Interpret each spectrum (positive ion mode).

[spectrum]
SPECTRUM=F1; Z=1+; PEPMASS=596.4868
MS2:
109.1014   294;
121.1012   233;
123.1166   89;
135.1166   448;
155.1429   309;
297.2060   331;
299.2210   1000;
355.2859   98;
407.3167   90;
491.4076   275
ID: Low-mass fragments fit 155.1429 C10H19O+, 135.1166 C10H15+, 123.1166 C9H15+, 121.1012 C9H13+, 109.1014 C8H13+. No confident formula. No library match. Retention time: 525 s.

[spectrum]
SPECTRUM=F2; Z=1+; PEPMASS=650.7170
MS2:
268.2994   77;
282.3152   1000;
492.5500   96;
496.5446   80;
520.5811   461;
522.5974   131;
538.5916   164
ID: No confident formula. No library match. Retention time: 526 s.

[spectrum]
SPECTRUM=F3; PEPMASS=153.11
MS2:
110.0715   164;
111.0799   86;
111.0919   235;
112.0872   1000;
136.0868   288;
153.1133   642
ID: No confident formula. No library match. Retention time: 526 s.

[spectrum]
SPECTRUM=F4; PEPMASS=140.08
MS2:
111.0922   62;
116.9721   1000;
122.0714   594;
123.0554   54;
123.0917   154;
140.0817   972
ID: Low-mass fragments fit 123.0554 C6H7N2O+, 122.0714 C6H8N3+. No confident formula. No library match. Retention time: 527 s.

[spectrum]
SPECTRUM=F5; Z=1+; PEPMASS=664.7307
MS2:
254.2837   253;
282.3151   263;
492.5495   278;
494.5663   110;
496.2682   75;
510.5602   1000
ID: No confident formula. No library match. Retention time: 528 s.

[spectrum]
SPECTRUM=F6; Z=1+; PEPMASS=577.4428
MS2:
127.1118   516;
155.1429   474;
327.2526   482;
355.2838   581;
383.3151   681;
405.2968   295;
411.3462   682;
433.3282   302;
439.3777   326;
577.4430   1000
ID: Low-mass fragments fit 155.1429 C10H19O+, 127.1118 C8H15O+. No confident formula. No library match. Retention time: 529 s.

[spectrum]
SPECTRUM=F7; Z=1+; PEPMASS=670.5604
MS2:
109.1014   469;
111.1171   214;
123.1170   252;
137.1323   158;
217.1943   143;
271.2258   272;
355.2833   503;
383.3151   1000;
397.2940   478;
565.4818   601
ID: Low-mass fragments fit 137.1323 C10H17+, 123.1170 C9H15+, 111.1171 C8H15+, 109.1014 C8H13+. No confident formula. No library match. Retention time: 530 s.

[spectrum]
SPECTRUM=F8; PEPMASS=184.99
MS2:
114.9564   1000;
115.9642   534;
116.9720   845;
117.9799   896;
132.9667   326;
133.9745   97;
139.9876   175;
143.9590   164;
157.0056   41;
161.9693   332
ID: Likely inorganic or metal-containing ion. Estimated probability 0.80. Retention time: 531 s.

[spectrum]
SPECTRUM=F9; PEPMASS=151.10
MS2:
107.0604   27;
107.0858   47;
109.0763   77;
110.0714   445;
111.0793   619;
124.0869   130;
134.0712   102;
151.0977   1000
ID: Low-mass fragments fit 109.0763 C6H9N2+, 107.0858 C8H11+. No confident formula. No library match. Retention time: 531 s.

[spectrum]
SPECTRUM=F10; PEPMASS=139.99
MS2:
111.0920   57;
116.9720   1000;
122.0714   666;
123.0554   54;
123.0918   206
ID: No confident formula. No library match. Retention time: 532 s.

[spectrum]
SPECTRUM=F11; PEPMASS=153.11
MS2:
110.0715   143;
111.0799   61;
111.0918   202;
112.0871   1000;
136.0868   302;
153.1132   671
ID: No confident formula. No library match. Retention time: 532 s.

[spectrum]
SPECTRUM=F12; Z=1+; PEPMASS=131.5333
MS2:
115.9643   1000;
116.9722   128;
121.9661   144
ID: Likely inorganic or metal-containing ion. Estimated probability 0.80. Retention time: 533 s.

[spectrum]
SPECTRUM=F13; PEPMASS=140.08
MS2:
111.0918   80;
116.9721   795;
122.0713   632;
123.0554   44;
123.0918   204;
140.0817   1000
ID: Low-mass fragments fit 123.0554 C6H7N2O+, 122.0713 C6H8N3+. No confident formula. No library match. Retention time: 533 s.

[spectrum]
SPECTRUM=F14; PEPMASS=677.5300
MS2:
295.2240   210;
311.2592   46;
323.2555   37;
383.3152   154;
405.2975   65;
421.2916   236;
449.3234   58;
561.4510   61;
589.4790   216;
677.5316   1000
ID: No confident formula. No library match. Retention time: 533 s.

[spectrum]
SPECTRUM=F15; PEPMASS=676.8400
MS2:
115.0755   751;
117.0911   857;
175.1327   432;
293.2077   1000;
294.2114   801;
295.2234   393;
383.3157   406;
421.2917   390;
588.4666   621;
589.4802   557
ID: Low-mass fragments fit 117.0911 C6H13O2+, 115.0755 C6H11O2+. No confident formula. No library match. Retention time: 534 s.

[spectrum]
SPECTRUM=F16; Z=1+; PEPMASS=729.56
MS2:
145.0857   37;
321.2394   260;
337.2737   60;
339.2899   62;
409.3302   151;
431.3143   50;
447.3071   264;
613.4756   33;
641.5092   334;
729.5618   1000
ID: Low-mass fragments fit 145.0857 C7H13O3+. No confident formula. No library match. Retention time: 534 s.

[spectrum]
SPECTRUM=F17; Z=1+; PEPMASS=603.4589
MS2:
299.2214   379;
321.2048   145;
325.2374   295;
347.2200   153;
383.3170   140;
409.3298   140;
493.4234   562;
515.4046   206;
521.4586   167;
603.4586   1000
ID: No confident formula. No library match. Retention time: 536 s.

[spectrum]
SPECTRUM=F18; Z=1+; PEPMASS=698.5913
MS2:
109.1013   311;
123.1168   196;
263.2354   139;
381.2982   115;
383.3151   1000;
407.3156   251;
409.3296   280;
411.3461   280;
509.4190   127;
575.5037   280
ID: Low-mass fragments fit 123.1168 C9H15+, 109.1013 C8H13+. No confident formula. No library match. Retention time: 537 s.

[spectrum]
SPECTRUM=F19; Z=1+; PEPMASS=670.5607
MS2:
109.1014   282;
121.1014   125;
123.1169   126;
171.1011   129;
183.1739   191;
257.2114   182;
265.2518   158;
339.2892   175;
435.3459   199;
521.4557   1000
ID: Low-mass fragments fit 123.1169 C9H15+, 121.1014 C9H13+, 109.1014 C8H13+. No confident formula. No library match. Retention time: 537 s.

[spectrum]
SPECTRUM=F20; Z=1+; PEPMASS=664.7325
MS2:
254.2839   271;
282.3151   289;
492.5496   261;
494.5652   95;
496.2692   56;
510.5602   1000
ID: No confident formula. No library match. Retention time: 537 s.

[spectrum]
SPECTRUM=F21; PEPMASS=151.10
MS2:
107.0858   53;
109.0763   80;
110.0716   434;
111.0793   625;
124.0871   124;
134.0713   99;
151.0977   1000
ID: Low-mass fragments fit 109.0763 C6H9N2+, 107.0858 C8H11+. No confident formula. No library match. Retention time: 538 s.

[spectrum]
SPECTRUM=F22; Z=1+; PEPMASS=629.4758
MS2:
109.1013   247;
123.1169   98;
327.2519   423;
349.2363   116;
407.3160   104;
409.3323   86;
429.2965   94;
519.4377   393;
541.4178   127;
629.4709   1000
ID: Low-mass fragments fit 123.1169 C9H15+, 109.1013 C8H13+. No confident formula. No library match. Retention time: 538 s.

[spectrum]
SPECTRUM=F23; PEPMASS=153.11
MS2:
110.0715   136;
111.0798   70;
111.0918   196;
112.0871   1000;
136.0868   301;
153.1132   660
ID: No confident formula. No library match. Retention time: 538 s.

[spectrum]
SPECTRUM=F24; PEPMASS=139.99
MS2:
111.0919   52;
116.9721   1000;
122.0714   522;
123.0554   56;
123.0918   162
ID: No confident formula. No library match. Retention time: 538 s.

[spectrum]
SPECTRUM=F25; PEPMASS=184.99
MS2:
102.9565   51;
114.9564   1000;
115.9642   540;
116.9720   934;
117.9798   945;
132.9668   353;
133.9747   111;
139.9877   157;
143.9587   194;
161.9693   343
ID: Likely inorganic or metal-containing ion. Estimated probability 0.80. Retention time: 538 s.

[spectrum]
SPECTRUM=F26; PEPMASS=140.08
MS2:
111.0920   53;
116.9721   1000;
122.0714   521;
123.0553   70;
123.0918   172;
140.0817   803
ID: Low-mass fragments fit 123.0553 C6H7N2O+, 122.0714 C6H8N3+. No confident formula. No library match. Retention time: 542 s.

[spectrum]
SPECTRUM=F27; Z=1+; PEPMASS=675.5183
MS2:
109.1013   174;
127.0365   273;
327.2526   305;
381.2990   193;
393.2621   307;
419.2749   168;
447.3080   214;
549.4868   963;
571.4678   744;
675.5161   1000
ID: Low-mass fragments fit 109.1013 C8H13+. No confident formula. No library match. Retention time: 542 s.

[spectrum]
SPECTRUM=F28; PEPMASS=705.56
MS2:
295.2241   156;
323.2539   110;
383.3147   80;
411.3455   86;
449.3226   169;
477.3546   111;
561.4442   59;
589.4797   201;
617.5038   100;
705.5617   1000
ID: No confident formula. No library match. Retention time: 543 s.

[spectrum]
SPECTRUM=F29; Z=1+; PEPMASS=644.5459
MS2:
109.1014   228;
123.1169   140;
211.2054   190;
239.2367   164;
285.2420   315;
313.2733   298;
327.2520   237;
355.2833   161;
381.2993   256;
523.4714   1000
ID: Low-mass fragments fit 123.1169 C9H15+, 109.1014 C8H13+. No confident formula. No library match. Retention time: 543 s.

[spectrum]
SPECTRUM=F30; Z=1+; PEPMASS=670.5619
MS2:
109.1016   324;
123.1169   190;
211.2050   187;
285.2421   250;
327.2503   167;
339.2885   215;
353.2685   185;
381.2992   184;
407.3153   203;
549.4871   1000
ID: Low-mass fragments fit 123.1169 C9H15+, 109.1016 C8H13+. No confident formula. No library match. Retention time: 544 s.

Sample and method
Organisms in the study include: Homo sapiens, Felis catus
Acquired on: qExactive
Method: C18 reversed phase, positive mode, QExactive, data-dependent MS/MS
Extract: 70% methanol swab extract
Project: Fermentation Festival Samples GNPS
Repository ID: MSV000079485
